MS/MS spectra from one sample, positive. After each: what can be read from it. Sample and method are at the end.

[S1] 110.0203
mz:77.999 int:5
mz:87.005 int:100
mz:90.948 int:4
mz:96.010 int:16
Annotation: Reads as magnesium adduct ion (MgC2H4N3O+). (p = 0.92). Retention time: 312 s.

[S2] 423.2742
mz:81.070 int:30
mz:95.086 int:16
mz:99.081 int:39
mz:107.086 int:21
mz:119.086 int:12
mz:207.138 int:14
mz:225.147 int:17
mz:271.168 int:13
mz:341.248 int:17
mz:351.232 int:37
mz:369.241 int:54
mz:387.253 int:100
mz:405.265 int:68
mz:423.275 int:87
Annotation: Small ions: 119.086 C9H11+, 107.086 C8H11+, 95.086 C7H11+, 81.070 C6H9+. No confident formula. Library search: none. Retention time: 312 s.

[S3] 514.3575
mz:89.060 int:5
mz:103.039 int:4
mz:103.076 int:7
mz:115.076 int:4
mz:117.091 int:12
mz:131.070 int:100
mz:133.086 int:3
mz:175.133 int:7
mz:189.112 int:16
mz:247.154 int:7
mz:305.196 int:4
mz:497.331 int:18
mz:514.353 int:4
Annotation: No confident formula. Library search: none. Retention time: 313 s.

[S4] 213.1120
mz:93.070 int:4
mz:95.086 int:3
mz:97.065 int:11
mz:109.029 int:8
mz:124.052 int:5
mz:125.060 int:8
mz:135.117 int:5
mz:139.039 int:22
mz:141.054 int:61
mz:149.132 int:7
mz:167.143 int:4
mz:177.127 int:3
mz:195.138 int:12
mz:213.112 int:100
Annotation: Small ions: 135.117 C10H15+, 95.086 C7H11+, 93.070 C7H9+. No confident formula. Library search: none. Retention time: 313 s.

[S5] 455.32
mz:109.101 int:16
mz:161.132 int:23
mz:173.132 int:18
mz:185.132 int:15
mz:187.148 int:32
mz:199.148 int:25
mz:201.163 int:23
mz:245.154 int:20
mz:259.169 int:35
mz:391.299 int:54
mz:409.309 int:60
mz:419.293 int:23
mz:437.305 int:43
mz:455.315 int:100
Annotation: Small ions: 161.132 C12H17+, 109.101 C8H13+. No confident formula. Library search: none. Retention time: 314 s.

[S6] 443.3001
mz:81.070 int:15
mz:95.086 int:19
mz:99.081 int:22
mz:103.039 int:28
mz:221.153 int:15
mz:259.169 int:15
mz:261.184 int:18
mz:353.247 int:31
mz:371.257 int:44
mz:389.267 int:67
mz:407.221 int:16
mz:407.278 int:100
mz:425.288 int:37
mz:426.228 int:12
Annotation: Small ions: 103.039 C4H7O3+, 95.086 C7H11+, 81.070 C6H9+. No confident formula. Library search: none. Retention time: 314 s.

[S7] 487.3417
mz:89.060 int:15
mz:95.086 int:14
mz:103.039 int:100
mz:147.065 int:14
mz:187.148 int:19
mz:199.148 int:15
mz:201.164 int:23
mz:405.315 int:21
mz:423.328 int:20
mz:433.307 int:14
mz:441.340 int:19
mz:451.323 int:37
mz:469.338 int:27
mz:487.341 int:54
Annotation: Small ions: 103.039 C4H7O3+, 95.086 C7H11+, 89.060 C4H9O2+. No confident formula. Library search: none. Retention time: 315 s.

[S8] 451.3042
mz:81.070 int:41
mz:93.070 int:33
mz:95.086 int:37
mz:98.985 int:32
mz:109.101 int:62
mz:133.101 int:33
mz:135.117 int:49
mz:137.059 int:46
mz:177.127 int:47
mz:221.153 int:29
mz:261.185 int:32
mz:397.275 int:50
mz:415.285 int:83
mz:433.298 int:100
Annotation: Small ions: 135.117 C10H15+, 133.101 C10H13+, 109.101 C8H13+, 95.086 C7H11+, 93.070 C7H9+, 81.070 C6H9+. No confident formula. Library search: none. Retention time: 315 s.

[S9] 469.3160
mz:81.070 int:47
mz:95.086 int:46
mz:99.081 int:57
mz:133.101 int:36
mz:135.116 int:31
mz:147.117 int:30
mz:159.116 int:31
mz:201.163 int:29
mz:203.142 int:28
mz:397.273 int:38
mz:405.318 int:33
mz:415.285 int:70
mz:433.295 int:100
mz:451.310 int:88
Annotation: Small ions: 159.116 C12H15+, 147.117 C11H15+, 135.116 C10H15+, 133.101 C10H13+, 95.086 C7H11+, 81.070 C6H9+. No confident formula. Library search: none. Retention time: 315 s.

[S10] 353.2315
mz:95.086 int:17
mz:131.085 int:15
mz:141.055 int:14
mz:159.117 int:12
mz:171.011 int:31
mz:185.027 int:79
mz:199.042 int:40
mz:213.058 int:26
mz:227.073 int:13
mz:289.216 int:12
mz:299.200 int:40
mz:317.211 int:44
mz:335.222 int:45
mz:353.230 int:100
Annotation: Small ions: 159.117 C12H15+, 131.085 C10H11+, 95.086 C7H11+. No confident formula. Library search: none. Retention time: 315 s.

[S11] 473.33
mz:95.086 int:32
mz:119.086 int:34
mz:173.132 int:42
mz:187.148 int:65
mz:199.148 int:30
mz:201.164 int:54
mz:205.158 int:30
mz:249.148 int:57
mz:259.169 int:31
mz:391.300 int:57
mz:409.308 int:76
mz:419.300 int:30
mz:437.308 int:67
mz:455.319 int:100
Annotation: Small ions: 173.132 C13H17+, 119.086 C9H11+, 95.086 C7H11+. No confident formula. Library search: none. Retention time: 315 s.

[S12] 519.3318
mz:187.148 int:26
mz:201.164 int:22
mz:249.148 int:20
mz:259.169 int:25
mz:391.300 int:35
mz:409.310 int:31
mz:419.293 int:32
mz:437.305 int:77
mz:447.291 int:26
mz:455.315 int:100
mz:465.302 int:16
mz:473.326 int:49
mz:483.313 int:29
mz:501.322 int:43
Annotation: No confident formula. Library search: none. Retention time: 316 s.

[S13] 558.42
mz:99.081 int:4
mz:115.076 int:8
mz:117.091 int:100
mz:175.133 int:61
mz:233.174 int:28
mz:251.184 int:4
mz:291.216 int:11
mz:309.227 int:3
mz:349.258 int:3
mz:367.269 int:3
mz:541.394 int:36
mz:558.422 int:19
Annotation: No confident formula. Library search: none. Retention time: 318 s.

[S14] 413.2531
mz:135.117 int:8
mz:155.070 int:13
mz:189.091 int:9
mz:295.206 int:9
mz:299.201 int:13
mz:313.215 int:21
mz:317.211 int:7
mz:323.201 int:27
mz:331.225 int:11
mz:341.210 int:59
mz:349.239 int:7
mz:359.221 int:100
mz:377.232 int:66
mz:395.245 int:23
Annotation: Small ions: 135.117 C10H15+. No confident formula. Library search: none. Retention time: 318 s.

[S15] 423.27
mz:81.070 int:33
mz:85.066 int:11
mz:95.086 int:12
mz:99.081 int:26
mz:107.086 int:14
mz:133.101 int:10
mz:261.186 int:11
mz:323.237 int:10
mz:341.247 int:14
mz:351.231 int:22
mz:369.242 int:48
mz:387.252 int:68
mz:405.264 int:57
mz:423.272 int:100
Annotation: Small ions: 133.101 C10H13+, 107.086 C8H11+, 95.086 C7H11+, 85.066 C5H9O+, 81.070 C6H9+. No confident formula. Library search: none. Retention time: 319 s.

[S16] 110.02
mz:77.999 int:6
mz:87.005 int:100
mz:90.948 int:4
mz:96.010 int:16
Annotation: Reads as magnesium adduct ion (MgC2H4N3O+). (p = 0.92). Retention time: 319 s.

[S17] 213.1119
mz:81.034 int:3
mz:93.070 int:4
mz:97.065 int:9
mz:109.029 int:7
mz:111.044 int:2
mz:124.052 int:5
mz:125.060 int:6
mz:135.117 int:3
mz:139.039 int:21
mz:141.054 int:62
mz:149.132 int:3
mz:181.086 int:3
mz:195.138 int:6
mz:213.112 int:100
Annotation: Small ions: 93.070 C7H9+. No confident formula. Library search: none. Retention time: 319 s.

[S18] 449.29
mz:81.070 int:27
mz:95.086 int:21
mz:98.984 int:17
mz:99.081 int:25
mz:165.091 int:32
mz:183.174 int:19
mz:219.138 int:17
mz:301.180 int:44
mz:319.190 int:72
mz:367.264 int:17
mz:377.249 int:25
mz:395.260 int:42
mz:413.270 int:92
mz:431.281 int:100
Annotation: Small ions: 99.081 C6H11O+, 95.086 C7H11+, 81.070 C6H9+. No confident formula. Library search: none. Retention time: 320 s.

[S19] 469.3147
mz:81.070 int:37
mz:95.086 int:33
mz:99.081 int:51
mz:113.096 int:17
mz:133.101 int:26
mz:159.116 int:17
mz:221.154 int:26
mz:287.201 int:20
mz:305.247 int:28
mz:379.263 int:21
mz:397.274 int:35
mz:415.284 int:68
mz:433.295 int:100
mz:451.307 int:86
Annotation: Small ions: 133.101 C10H13+, 95.086 C7H11+, 81.070 C6H9+. No confident formula. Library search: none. Retention time: 321 s.

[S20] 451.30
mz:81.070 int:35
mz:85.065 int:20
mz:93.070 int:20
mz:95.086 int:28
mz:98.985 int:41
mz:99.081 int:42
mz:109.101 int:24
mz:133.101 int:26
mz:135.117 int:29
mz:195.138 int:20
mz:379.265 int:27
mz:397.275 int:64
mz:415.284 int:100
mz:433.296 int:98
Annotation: Small ions: 135.117 C10H15+, 133.101 C10H13+, 109.101 C8H13+, 95.086 C7H11+, 93.070 C7H9+, 81.070 C6H9+. No confident formula. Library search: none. Retention time: 321 s.

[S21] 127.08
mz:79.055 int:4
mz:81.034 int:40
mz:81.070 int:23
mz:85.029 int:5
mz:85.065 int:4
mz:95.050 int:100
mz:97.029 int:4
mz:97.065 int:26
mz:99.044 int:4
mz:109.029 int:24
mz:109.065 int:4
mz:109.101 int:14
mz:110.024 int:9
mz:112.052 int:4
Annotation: No confident formula. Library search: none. Retention time: 321 s.

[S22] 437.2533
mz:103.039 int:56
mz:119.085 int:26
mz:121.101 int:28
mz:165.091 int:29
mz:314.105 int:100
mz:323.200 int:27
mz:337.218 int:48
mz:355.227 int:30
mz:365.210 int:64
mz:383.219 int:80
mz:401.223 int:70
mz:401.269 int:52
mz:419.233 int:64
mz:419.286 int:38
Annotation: Small ions: 121.101 C9H13+, 119.085 C9H11+, 103.039 C4H7O3+. No confident formula. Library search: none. Retention time: 322 s.

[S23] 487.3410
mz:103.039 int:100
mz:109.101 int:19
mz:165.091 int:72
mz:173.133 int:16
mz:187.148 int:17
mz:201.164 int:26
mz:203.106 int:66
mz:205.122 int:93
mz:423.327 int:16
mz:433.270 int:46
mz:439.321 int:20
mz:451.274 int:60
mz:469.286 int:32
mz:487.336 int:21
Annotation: Small ions: 173.133 C13H17+, 109.101 C8H13+, 103.039 C4H7O3+. No confident formula. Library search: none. Retention time: 323 s.

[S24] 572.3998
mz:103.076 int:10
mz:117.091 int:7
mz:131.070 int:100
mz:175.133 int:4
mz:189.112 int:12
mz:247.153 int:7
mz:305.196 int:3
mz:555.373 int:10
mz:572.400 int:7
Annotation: No confident formula. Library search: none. Retention time: 323 s.

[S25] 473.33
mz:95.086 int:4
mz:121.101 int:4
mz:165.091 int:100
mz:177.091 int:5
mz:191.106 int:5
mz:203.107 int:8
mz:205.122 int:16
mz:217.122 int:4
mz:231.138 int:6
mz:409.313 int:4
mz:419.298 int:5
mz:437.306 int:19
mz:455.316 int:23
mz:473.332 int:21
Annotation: No confident formula. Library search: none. Retention time: 324 s.

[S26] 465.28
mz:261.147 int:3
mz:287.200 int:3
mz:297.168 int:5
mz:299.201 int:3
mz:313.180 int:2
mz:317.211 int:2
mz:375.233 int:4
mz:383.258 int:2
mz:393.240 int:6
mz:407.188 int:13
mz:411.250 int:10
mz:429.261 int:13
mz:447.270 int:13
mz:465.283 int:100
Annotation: No confident formula. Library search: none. Retention time: 324 s.

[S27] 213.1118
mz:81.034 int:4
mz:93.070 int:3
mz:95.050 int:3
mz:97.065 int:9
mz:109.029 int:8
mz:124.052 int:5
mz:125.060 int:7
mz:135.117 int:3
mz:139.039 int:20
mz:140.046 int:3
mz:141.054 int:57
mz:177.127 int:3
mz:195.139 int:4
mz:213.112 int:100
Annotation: Small ions: 93.070 C7H9+, 81.034 C5H5O+. No confident formula. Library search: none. Retention time: 326 s.

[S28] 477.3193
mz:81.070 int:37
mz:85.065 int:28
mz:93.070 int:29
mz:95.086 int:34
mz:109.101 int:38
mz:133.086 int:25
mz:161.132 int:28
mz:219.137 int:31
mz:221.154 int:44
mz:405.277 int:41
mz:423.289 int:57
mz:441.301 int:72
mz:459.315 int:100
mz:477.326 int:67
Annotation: Small ions: 161.132 C12H17+, 109.101 C8H13+, 95.086 C7H11+, 93.070 C7H9+, 85.065 C5H9O+, 81.070 C6H9+. No confident formula. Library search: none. Retention time: 326 s.

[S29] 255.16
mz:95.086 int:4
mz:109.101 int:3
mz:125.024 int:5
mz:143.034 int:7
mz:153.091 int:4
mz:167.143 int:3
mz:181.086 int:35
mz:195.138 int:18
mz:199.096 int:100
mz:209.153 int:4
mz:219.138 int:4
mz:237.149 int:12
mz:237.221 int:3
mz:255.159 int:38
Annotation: No confident formula. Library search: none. Retention time: 327 s.

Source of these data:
Species: Homo sapiens
MS platform: Q Exactive
Study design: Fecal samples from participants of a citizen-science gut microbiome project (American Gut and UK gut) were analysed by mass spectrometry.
Material: feces
Method: Q Exactive
Dataset: AMG SeedGrant
